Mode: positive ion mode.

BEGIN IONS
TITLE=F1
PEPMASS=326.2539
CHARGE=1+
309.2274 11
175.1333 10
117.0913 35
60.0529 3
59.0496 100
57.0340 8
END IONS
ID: Fragments: 309.2274 C15H33O6+, 175.1333 C9H19O3+, 117.0913 C6H13O2+, 59.0496 C3H7O+, 57.0340 C3H5O+. Likely PPG (5), CC(O)COC(C)COC(C)COC(C)COC(C)CO (C15H32O6, [M+NH4]+). Likely class: Organooxygen compounds. Confidence 0.71. RT = 2.8 min.
Chance of each structure for C15H32O6 [M+NH4]+: PPG (5), CC(O)COC(C)COC(C)COC(C)COC(C)CO 0.71; OCCCOCCCOCCCOCCCOCCCO 0.09; CC(O)COCC(C)OC(C)COCC(C)OC(C)CO 0.03; none of these 0.17

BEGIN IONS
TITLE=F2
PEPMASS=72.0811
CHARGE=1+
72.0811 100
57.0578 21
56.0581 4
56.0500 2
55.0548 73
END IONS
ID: Best ion formula, uncertain: C4H10N+. Confidence 0.87. RT = 2.7 min

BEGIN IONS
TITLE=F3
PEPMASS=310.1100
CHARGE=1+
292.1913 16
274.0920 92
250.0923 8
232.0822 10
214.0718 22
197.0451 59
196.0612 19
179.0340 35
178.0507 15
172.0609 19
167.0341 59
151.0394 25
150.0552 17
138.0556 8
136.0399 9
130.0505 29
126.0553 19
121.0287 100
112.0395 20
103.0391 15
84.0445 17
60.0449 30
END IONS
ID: By mass alone: 172.0609 C7H10NO4+, 130.0505 C5H8NO3+, 126.0553 C6H8NO2+, 112.0395 C5H6NO2+, 60.0449 C2H6NO+. RT = 2.7 min

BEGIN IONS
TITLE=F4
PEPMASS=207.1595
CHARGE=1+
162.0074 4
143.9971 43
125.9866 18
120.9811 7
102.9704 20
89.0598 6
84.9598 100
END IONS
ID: Best ion formula, uncertain: C10H23O4+. This spectrum alone may not be enough to confirm it. Some main peaks are unassigned, so the spectrum may be mixed. RT = 2.7 min

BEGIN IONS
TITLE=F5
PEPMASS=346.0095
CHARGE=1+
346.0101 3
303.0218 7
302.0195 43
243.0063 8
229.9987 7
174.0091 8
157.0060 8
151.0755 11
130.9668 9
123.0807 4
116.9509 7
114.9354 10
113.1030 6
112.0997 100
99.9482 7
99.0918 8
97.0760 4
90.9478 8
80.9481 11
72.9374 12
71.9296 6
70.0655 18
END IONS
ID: Likely iron adduct ion: FeC10H14N2O8+. Confidence 0.67. RT = 2.7 min

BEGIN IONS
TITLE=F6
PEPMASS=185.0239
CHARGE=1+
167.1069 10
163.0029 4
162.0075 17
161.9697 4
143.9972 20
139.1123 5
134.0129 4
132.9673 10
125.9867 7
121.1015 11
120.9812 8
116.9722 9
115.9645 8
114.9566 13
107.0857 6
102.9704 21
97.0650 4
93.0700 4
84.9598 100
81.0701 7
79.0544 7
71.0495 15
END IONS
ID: Likely inorganic or metal-containing ion. This scan alone may not settle the call. Confidence 0.78. RT = 2.7 min

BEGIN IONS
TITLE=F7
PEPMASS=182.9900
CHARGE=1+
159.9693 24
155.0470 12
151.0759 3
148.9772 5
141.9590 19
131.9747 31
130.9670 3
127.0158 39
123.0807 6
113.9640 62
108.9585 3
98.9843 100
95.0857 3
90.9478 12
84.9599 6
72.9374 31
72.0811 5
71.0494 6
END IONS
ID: Likely inorganic or metal-containing ion. Confidence 0.80. RT = 2.6 min

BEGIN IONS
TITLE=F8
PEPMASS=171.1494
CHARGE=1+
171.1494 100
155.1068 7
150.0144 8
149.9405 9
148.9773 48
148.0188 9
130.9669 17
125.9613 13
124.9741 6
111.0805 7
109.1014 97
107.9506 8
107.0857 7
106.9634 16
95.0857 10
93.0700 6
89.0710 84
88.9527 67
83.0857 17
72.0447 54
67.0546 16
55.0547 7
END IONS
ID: Likely formula C9H18N2O ([M+H]+, ion C9H19N2O+). Confidence 0.83. RT = 2.6 min

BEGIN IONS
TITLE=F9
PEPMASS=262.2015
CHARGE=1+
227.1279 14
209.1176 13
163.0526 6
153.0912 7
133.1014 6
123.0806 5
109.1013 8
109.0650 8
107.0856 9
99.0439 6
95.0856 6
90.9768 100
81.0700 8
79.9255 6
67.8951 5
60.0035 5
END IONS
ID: Best ion formula, uncertain: C13H28NO4+. This spectrum alone may not be enough to confirm it. Some main peaks are unassigned, so the spectrum may be mixed. RT = 2.7 min

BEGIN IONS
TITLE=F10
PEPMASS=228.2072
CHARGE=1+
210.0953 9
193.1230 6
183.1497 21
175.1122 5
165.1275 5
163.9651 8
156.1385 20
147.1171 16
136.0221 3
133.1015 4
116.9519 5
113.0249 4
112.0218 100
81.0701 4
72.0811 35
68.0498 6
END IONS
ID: Best ion formula, uncertain: C12H26N3O+. This spectrum alone may not be enough to confirm it. Some main peaks are unassigned, so the spectrum may be mixed. RT = 2.8 min

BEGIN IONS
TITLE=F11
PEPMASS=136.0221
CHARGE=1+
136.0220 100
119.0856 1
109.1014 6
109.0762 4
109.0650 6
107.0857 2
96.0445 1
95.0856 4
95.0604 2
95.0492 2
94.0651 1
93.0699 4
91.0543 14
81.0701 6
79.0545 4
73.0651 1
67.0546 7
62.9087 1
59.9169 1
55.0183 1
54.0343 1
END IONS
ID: Unknown. RT = 2.7 min

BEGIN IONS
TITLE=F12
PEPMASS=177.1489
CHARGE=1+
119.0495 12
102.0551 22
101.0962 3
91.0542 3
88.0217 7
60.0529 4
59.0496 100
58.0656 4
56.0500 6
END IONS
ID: Likely formula C9H20O3 ([M+H]+, ion C9H21O3+). Likely class: Organooxygen compounds. Confidence 0.80. RT = 2.8 min.
Chance of each structure for C9H20O3 [M+H]+: 1-(1-propoxypropan-2-yloxy)propan-2-ol, CCCOCC(C)OCC(C)O 0.21; none of these 0.79

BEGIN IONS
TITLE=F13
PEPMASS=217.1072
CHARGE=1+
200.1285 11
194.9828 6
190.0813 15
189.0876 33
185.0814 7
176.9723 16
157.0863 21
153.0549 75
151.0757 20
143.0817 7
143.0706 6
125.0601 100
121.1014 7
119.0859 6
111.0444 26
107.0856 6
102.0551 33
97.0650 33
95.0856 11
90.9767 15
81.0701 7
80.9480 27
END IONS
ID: Best ion formula, uncertain: C10H17O5+. This spectrum alone may not be enough to confirm it. Confidence 0.82. RT = 2.7 min

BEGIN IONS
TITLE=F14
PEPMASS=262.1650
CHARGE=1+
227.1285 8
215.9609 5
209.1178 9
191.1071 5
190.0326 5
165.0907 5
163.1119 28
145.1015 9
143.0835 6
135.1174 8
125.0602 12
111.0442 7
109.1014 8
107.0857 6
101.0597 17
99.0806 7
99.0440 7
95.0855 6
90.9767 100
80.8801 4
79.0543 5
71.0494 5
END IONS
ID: Best ion formula, uncertain: C12H24NO5+. This spectrum alone may not be enough to confirm it. Some main peaks are unassigned, so the spectrum may be mixed. RT = 2.7 min

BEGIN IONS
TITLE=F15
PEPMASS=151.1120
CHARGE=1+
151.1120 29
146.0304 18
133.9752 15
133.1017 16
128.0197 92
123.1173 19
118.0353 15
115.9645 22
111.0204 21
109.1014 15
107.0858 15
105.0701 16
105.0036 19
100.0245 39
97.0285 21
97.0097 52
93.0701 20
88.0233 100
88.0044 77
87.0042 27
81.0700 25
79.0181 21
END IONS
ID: Fragments: 123.1173 C9H15+, 93.0701 C7H9+, 81.0700 C6H9+, 79.0181 C5H3O+. Composition C10H15O+; not identified further. Some main peaks are unassigned, so the spectrum may be mixed. RT = 2.8 min

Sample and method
Species: Mus musculus
Instrument: Q Exactive
This injection: material: blood plasma; time: 10 weeks
Title: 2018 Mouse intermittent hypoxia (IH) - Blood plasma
